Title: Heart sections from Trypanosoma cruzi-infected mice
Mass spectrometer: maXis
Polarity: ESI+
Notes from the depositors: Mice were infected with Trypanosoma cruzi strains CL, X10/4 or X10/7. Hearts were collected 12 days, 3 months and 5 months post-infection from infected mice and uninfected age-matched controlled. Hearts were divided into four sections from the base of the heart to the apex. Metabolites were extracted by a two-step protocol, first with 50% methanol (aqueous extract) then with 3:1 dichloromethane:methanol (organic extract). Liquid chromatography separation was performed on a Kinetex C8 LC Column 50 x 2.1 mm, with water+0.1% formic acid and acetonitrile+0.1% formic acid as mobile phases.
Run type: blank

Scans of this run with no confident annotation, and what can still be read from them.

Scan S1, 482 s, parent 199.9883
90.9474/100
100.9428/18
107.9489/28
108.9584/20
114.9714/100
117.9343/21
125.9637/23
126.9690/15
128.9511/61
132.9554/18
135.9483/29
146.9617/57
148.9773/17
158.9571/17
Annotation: Reads as inorganic or metal-containing ion.

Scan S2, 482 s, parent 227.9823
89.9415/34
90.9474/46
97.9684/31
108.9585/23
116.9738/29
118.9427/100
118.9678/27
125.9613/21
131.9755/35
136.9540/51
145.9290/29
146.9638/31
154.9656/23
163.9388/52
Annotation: Reads as inorganic or metal-containing ion.

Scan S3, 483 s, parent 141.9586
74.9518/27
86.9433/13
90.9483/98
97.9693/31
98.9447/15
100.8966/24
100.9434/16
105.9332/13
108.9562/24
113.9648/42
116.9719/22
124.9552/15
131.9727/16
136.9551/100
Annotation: Reads as inorganic or metal-containing ion.

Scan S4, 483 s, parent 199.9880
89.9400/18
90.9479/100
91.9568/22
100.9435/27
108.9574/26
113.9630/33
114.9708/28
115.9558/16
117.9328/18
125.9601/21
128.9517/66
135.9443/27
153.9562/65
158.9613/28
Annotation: Reads as inorganic or metal-containing ion.

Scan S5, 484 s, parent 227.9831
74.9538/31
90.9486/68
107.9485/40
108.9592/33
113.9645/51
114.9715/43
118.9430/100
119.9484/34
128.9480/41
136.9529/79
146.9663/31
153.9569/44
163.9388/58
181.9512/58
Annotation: Reads as inorganic or metal-containing ion.

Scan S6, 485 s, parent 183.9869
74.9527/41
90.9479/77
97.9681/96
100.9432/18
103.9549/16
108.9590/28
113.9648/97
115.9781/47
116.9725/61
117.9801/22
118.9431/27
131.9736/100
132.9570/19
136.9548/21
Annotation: Reads as inorganic or metal-containing ion.

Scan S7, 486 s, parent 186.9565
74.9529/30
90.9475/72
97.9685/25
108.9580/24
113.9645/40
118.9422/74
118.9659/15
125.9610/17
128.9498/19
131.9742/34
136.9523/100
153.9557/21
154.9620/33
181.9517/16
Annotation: Reads as inorganic or metal-containing ion.

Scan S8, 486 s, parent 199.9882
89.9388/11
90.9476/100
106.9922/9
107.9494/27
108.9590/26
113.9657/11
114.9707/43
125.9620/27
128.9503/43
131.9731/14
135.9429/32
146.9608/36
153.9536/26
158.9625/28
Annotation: Reads as inorganic or metal-containing ion.

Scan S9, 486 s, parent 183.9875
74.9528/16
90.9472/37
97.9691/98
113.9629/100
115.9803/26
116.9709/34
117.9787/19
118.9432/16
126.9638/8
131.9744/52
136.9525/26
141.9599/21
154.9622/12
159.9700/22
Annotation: Reads as inorganic or metal-containing ion.

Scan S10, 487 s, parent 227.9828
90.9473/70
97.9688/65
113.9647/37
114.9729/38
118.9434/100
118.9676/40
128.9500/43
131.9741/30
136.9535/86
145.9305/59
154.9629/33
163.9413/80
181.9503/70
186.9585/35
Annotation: Reads as inorganic or metal-containing ion.

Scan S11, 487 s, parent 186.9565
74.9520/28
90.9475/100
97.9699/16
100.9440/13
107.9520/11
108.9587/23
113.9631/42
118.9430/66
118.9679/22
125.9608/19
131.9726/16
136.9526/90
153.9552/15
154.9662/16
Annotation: Reads as inorganic or metal-containing ion.

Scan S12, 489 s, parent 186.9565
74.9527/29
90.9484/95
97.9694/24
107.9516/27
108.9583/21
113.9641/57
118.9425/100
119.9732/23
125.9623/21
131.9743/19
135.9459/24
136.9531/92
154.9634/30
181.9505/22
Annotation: Reads as inorganic or metal-containing ion.

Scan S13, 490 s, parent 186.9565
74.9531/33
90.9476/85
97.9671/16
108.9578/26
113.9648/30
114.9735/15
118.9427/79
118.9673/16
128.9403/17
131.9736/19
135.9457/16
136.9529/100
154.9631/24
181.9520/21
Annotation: Reads as inorganic or metal-containing ion.

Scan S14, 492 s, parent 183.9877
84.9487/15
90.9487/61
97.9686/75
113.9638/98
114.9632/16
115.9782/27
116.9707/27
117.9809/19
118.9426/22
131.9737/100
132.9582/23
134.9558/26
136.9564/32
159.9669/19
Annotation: Reads as inorganic or metal-containing ion.

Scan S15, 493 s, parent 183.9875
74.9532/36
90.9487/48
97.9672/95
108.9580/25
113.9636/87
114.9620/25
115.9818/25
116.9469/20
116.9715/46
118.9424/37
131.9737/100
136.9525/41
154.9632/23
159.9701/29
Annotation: Reads as inorganic or metal-containing ion.

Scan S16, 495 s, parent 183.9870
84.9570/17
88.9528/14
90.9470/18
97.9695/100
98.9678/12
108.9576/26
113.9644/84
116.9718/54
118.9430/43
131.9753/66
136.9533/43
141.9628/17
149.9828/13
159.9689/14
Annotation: Reads as inorganic or metal-containing ion.

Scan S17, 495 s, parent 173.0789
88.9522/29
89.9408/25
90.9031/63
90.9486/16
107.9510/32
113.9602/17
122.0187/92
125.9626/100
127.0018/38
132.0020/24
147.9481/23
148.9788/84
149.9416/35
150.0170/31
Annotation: Ion formula probably C6H14NaO4+. The call may need more than this one scan. Some main peaks are unassigned, so the spectrum may be mixed.

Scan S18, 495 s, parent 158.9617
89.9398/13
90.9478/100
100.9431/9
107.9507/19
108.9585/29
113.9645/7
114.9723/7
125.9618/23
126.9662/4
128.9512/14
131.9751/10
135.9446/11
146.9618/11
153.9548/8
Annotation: Reads as inorganic or metal-containing ion.

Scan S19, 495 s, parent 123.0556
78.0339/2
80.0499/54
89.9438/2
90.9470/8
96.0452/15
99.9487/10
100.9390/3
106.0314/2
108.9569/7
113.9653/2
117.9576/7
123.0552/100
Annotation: [M+H]+ of C6H6N2O, probably Nicotinamide, NC(=O)c1cccnc1. Class: Pyridines and derivatives.
Assigned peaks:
  123.0552: precursor
  96.0452: C5H6NO+ (HCN lost)
  80.0499: C5H6N+ (HNCO lost)
  78.0339: C5H4N+ (CH3NO lost)
Structure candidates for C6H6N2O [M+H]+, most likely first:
  84% Nicotinamide, NC(=O)c1cccnc1
  16% other

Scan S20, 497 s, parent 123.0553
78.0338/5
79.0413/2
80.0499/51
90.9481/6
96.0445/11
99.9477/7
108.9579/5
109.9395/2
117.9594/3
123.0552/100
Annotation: [M+H]+ of C6H6N2O, probably Nicotinamide, NC(=O)c1cccnc1.
Assigned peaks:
  123.0552: precursor
  96.0445: C5H6NO+ (HCN lost)
  80.0499: C5H6N+ (HNCO lost)
  78.0338: C5H4N+ (CH3NO lost)
Structure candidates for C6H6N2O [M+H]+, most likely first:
  85% Nicotinamide, NC(=O)c1cccnc1
  15% other

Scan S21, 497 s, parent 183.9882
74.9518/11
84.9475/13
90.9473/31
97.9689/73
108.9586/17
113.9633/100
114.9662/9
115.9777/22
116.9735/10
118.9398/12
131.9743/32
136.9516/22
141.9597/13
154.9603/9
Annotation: Reads as inorganic or metal-containing ion.

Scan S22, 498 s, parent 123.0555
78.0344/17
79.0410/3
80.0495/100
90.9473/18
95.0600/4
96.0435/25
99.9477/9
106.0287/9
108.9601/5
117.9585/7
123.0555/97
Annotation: [M+H]+ of C6H6N2O, probably Nicotinamide, NC(=O)c1cccnc1.
Assigned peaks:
  123.0555: precursor
  106.0287: C6H4NO+ (NH3 lost)
  96.0435: C5H6NO+ (HCN lost)
  80.0495: C5H6N+ (HNCO lost)
  78.0344: C5H4N+ (CH3NO lost)
Structure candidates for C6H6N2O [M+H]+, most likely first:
  85% Nicotinamide, NC(=O)c1cccnc1
  15% other

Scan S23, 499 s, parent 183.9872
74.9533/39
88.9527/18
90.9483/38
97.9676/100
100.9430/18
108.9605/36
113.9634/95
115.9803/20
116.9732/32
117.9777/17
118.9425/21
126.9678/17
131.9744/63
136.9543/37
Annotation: Reads as inorganic or metal-containing ion.

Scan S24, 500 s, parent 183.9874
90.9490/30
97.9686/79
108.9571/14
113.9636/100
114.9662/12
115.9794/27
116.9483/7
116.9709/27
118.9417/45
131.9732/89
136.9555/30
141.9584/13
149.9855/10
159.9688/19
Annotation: Reads as inorganic or metal-containing ion.

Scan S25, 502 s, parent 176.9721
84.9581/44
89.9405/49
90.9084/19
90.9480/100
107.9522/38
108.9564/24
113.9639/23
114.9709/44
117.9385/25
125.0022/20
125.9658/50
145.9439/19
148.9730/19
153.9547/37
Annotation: Ion formula probably CH7O6P2+. Some main peaks are unassigned, so the spectrum may be mixed.

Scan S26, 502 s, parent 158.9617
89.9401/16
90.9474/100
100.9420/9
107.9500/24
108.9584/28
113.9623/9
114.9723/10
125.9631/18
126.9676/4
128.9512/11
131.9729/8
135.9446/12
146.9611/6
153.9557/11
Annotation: Reads as inorganic or metal-containing ion.

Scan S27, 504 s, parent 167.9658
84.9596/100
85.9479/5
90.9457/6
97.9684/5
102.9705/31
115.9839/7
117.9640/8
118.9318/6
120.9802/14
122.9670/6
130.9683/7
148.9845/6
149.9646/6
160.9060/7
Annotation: Reads as inorganic or metal-containing ion.

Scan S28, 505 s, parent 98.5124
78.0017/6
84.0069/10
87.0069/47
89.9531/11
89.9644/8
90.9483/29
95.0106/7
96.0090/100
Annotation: Formula: undetermined. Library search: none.

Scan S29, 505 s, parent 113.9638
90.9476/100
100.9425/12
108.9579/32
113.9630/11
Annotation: Reads as inorganic or metal-containing ion.
